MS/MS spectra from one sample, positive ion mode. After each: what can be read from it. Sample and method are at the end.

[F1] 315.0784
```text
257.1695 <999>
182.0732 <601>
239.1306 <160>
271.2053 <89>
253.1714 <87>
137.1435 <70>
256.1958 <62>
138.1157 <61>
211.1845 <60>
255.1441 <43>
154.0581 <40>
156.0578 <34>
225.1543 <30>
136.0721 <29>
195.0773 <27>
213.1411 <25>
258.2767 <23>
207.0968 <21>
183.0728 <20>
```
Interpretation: Best ion formula, uncertain: C10H16N2NaO8+. A better scan would help confirm this. Some main peaks are unassigned, so the spectrum may be mixed. Eluted at 2.0 min.

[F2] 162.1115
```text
60.0581 <999>
103.0402 <976> "C4H7O3+ loss of C3H9N"
102.1156 <269>
85.0270 <85> "C4H5O2+ loss of C3H11NO"
```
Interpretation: Best ion formula, uncertain: C7H16NO3+. A better scan would help confirm this. (p = 0.77). Eluted at 2.0 min.

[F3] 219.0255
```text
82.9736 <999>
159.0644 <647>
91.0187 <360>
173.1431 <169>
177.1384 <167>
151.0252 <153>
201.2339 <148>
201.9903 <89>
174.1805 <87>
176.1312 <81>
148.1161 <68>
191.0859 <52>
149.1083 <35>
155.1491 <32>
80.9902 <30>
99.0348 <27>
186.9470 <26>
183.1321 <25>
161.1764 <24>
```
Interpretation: Reads as inorganic or metal-containing ion. A better scan would help confirm this. (p = 0.77). Eluted at 2.0 min.

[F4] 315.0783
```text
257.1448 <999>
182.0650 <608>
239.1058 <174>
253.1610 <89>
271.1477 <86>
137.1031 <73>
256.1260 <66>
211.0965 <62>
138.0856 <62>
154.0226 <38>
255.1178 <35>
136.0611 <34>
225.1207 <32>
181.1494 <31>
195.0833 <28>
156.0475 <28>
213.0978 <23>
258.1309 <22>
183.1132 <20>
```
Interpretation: Best ion formula, uncertain: C10H16N2NaO8+. A better scan would help confirm this. Some main peaks are unassigned, so the spectrum may be mixed. Eluted at 2.0 min.

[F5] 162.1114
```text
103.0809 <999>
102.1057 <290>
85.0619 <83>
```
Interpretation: Best ion formula, uncertain: C7H16NO3+. A better scan would help confirm this. Some main peaks are unassigned, so the spectrum may be mixed. Eluted at 2.0 min.

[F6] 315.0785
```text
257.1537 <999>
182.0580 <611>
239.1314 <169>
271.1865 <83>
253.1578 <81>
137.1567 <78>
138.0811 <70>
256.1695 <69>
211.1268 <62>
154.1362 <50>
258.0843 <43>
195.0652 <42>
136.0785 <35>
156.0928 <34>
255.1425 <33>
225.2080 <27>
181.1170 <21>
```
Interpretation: Best ion formula, uncertain: C10H16N2NaO8+. A better scan would help confirm this. Some main peaks are unassigned, so the spectrum may be mixed. Eluted at 2.1 min.

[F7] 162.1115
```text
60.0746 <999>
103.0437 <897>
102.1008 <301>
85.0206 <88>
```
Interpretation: Best ion formula, uncertain: C7H16NO3+. Some main peaks are unassigned, so the spectrum may be mixed. Eluted at 2.1 min.

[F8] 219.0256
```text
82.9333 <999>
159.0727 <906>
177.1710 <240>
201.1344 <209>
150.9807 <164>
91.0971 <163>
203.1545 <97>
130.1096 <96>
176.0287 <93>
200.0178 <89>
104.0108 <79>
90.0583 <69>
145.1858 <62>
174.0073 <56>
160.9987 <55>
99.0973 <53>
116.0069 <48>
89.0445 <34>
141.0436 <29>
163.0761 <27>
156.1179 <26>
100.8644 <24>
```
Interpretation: Reads as inorganic or metal-containing ion. A better scan would help confirm this. (p = 0.78). Eluted at 2.1 min.

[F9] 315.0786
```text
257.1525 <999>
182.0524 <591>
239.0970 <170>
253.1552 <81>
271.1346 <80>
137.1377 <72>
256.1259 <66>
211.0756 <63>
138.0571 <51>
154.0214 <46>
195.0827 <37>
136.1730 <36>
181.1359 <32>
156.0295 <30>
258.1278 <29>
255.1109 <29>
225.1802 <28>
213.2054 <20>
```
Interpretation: Best ion formula, uncertain: C10H16N2NaO8+. A better scan would help confirm this. Some main peaks are unassigned, so the spectrum may be mixed. Eluted at 2.1 min.

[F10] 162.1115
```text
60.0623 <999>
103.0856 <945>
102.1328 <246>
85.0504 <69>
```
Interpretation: Best ion formula, uncertain: C7H16NO3+. A better scan would help confirm this. Some main peaks are unassigned, so the spectrum may be mixed. Eluted at 2.1 min.

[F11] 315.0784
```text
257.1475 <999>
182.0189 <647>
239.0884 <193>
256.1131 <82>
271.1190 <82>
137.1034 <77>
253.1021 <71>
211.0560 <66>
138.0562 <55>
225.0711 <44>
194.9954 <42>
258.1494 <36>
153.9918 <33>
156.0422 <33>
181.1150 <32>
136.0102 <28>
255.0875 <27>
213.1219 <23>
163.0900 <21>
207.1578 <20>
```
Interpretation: Best ion formula, uncertain: C10H16N2NaO8+. A better scan would help confirm this. Some main peaks are unassigned, so the spectrum may be mixed. Eluted at 2.1 min.

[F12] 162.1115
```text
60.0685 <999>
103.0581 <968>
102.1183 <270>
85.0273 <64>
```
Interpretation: Best ion formula, uncertain: C7H16NO3+. A better scan would help confirm this. Some main peaks are unassigned, so the spectrum may be mixed. Eluted at 2.1 min.

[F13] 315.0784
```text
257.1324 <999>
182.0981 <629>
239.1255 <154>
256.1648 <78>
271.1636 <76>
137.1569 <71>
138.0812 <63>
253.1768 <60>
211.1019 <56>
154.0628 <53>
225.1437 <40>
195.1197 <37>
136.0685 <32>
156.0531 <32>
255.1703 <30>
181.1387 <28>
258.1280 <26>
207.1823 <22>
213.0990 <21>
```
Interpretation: Best ion formula, uncertain: C10H16N2NaO8+. A better scan would help confirm this. Some main peaks are unassigned, so the spectrum may be mixed. Eluted at 2.1 min.

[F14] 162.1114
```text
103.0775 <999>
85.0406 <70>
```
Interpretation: Best ion formula, uncertain: C7H16NO3+. A better scan would help confirm this. Some main peaks are unassigned, so the spectrum may be mixed. Eluted at 2.1 min.

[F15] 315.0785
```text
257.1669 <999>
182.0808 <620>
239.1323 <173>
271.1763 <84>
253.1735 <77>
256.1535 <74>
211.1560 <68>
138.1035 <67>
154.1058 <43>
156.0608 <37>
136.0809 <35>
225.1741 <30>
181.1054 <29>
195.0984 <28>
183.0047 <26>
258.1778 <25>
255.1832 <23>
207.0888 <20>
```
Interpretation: Best ion formula, uncertain: C10H16N2NaO8+. A better scan would help confirm this. Some main peaks are unassigned, so the spectrum may be mixed. Eluted at 2.1 min.

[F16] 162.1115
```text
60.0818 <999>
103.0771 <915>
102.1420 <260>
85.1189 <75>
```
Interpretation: Best ion formula, uncertain: C7H16NO3+. A better scan would help confirm this. Some main peaks are unassigned, so the spectrum may be mixed. Eluted at 2.1 min.

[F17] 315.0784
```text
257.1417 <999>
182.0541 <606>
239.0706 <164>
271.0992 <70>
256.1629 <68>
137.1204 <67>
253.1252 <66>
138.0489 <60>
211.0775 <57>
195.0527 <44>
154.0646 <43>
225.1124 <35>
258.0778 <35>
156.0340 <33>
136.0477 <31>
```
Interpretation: Best ion formula, uncertain: C10H16N2NaO8+. A better scan would help confirm this. Some main peaks are unassigned, so the spectrum may be mixed. Eluted at 2.1 min.

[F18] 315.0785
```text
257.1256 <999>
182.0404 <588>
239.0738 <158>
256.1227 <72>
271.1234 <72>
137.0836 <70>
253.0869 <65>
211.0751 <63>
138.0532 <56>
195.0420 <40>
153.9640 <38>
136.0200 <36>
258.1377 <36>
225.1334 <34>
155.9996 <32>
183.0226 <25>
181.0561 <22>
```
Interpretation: Best ion formula, uncertain: C10H16N2NaO8+. A better scan would help confirm this. Some main peaks are unassigned, so the spectrum may be mixed. Eluted at 2.1 min.

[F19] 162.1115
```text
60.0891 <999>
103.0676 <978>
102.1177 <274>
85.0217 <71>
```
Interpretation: Best ion formula, uncertain: C7H16NO3+. A better scan would help confirm this. Some main peaks are unassigned, so the spectrum may be mixed. Eluted at 2.2 min.

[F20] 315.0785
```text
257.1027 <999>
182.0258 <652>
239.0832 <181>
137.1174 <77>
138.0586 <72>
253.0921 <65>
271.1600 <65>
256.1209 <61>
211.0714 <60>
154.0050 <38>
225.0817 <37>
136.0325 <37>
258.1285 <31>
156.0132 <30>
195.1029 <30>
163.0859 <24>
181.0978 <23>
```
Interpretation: Best ion formula, uncertain: C10H16N2NaO8+. A better scan would help confirm this. Some main peaks are unassigned, so the spectrum may be mixed. Eluted at 2.2 min.

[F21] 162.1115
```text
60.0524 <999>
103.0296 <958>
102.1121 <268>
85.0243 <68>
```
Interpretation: Best ion formula, uncertain: C7H16NO3+. A better scan would help confirm this. Some main peaks are unassigned, so the spectrum may be mixed. Eluted at 2.2 min.

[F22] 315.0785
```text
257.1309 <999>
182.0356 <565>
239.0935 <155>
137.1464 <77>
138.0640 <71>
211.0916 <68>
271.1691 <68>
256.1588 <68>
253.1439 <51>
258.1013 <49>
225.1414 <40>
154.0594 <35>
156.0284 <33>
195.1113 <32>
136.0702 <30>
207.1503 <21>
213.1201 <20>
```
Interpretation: Best ion formula, uncertain: C10H16N2NaO8+. A better scan would help confirm this. Some main peaks are unassigned, so the spectrum may be mixed. Eluted at 2.2 min.

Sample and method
Instrument: LTQ Orbitrap Velos (Thermo Scientific)
Run type: pooled QC
Title: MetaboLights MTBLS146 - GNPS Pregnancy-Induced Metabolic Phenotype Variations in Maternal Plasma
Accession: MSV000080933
